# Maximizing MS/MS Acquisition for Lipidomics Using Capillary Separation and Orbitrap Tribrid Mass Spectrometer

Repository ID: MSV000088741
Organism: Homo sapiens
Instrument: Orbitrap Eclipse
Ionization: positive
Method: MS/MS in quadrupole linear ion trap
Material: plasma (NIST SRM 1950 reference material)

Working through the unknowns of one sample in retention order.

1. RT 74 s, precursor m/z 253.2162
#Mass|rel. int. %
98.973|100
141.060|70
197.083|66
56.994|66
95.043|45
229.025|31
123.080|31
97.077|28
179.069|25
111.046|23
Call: Best ion formula, uncertain: C16H29O2+. Much of the strong signal is not assigned to this ion.

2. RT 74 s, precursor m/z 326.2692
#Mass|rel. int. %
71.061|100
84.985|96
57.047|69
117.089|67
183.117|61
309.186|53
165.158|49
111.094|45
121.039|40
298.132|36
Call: Best ion formula, uncertain: C19H36NO3+. Much of the strong signal is not assigned to this ion.

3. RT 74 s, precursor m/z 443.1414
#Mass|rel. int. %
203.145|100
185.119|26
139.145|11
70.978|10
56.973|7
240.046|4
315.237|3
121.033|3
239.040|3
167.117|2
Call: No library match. No confident formula.

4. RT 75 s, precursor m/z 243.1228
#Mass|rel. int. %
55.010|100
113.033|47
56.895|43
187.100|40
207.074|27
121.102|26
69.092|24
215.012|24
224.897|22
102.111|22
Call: Best ion formula, uncertain: C12H19O5+. Another ion of the same compound would help confirm this. Much of the strong signal is not assigned to this ion.

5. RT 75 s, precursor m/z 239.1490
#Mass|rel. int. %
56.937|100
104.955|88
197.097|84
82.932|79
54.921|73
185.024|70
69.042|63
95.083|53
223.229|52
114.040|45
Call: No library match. No confident formula.

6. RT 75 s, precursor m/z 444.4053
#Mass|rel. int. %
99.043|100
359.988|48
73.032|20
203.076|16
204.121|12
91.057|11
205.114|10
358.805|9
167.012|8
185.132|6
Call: Best ion formula, uncertain: C26H54NO4+.

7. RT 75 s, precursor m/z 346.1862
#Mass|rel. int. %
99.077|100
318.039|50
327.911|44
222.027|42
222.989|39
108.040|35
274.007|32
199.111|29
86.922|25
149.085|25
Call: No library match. No confident formula.

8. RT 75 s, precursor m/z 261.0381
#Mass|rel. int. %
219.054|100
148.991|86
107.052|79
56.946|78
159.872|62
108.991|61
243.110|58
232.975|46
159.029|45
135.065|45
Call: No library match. No confident formula.

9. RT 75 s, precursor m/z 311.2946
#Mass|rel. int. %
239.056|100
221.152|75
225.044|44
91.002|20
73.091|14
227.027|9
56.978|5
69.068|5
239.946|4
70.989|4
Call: Best ion formula, uncertain: C20H39O2+. Much of the strong signal is not assigned to this ion.

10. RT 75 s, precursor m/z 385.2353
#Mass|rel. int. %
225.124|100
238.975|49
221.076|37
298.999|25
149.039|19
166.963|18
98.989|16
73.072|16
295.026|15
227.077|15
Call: Best ion formula, uncertain: C22H34NaO4+. Another ion of the same compound would help confirm this. Much of the strong signal is not assigned to this ion.

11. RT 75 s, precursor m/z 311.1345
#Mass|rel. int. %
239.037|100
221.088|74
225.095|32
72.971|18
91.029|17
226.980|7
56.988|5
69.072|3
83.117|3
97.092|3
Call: Reads as siloxane background ion. This scan alone may not settle the call. Confidence 0.93.

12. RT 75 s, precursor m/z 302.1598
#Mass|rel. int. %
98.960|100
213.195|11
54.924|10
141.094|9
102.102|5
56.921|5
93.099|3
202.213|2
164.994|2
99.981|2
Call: Ion formula C14H24NO6+; adduct and structure open. This scan alone may not settle the call. Much of the strong signal is not assigned to this ion.

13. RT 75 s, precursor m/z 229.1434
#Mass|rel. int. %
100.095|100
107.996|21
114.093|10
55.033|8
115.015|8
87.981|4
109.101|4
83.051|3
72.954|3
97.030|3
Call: Best ion formula, uncertain: C12H21O4+. Another ion of the same compound would help confirm this. Much of the strong signal is not assigned to this ion.

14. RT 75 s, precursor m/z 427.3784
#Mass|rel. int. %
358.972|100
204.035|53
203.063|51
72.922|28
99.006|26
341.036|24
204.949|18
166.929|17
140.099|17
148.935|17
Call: Ion formula C26H51O4+; adduct and structure open. This scan alone may not settle the call. Much of the strong signal is not assigned to this ion.

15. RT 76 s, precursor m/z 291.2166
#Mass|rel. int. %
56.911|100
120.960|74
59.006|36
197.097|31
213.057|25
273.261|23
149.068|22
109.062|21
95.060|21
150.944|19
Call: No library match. No confident formula.

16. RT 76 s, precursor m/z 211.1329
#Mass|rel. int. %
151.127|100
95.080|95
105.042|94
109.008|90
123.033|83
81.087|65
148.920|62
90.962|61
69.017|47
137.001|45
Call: Best ion formula, uncertain: C12H19O3+. Much of the strong signal is not assigned to this ion.

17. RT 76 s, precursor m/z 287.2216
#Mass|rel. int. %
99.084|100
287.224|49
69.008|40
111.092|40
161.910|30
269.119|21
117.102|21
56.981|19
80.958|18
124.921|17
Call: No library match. No confident formula.

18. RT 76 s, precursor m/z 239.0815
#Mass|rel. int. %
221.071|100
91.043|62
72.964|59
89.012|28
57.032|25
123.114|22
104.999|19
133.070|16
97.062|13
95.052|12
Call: Best ion formula, uncertain: C14H11N2O2+.

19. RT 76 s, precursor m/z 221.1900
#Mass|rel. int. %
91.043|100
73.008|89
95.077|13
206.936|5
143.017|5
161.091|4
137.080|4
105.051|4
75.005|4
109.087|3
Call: Reads as siloxane background ion. This scan alone may not settle the call. Confidence 0.93.

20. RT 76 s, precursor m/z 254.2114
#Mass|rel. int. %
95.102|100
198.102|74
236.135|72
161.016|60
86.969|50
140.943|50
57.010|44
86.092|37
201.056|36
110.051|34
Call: Best ion formula, uncertain: C15H28NO2+.

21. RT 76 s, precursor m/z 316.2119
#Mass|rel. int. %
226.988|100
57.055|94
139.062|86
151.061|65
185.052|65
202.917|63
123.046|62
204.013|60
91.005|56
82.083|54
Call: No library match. No confident formula.

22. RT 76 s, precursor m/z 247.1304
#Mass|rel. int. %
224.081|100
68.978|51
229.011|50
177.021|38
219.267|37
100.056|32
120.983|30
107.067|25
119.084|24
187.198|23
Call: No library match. No confident formula.

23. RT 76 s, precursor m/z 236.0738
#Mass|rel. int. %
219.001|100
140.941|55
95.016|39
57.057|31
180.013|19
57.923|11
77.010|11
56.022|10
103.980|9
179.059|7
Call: Best ion formula, uncertain: C12H14NO2S+. This scan alone may not settle the call. Much of the strong signal is not assigned to this ion.

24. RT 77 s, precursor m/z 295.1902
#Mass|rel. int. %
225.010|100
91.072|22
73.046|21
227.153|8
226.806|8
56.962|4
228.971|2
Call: Reads as siloxane background ion. This scan alone may not settle the call. Confidence 0.93.

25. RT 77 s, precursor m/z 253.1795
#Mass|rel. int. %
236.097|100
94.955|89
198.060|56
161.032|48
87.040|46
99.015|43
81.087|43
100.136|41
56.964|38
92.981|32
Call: Best ion formula, uncertain: C15H25O3+. Another ion of the same compound would help confirm this. Much of the strong signal is not assigned to this ion.

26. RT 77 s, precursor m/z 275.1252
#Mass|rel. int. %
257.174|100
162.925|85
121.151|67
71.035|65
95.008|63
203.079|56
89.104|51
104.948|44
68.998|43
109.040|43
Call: Best ion formula, uncertain: C14H20NaO4+. This scan alone may not settle the call. Much of the strong signal is not assigned to this ion.

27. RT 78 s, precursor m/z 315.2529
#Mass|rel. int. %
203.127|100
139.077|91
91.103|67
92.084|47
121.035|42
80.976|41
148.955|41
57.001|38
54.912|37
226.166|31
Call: Best ion formula, uncertain: C18H35O4+. Much of the strong signal is not assigned to this ion.

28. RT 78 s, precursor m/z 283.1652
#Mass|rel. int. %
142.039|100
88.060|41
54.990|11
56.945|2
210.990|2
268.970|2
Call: Best ion formula, uncertain: C14H23N2O4+. This scan alone may not settle the call. Much of the strong signal is not assigned to this ion.

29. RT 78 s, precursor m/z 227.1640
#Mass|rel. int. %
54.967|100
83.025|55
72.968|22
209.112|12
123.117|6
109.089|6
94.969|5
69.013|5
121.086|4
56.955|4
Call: Best ion formula, uncertain: C13H23O3+. Another ion of the same compound would help confirm this. Much of the strong signal is not assigned to this ion.

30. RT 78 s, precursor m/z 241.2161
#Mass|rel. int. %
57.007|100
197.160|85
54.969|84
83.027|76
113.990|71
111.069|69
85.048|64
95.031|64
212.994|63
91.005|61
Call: Best ion formula, uncertain: C15H29O2+. Much of the strong signal is not assigned to this ion.

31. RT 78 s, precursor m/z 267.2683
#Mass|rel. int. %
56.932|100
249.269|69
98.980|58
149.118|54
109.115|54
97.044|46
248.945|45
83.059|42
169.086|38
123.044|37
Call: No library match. No confident formula.

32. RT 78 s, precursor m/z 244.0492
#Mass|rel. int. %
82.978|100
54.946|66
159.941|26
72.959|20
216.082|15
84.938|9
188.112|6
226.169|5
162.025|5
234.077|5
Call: Reads as inorganic or metal-containing ion. Confidence 0.65.

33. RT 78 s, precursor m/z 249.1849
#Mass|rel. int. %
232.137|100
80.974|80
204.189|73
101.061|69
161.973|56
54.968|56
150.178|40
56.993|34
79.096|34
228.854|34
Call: Best ion formula, uncertain: C16H25O2+. Much of the strong signal is not assigned to this ion.

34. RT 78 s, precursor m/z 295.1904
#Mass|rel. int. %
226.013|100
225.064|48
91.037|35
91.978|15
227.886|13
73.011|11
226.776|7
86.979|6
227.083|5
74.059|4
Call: Reads as siloxane background ion. This scan alone may not settle the call. Confidence 0.93.
